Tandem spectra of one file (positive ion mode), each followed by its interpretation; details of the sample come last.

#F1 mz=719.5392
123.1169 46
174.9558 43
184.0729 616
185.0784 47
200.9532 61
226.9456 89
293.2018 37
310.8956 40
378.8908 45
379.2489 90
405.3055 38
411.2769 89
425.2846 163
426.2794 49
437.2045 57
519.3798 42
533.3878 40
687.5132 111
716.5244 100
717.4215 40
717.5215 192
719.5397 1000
Mass differences fit CH4O to 687.5132. By mass alone: 123.1169 C9H15+. Elutes at 9.1 min.

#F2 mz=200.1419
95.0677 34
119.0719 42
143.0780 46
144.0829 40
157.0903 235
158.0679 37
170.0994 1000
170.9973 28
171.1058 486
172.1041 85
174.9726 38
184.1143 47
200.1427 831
Tentative composition C14H18N+. This scan alone may not settle the call. Elutes at 13.8 min.

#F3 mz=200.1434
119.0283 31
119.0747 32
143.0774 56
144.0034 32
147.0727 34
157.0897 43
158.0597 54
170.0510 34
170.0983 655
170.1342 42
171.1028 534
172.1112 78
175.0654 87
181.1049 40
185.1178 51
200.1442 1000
Tentative composition C14H18N+. This scan alone may not settle the call. Elutes at 9.3 min.

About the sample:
Source given for the study: animalia
Mass spectrometer: maXis
Preparation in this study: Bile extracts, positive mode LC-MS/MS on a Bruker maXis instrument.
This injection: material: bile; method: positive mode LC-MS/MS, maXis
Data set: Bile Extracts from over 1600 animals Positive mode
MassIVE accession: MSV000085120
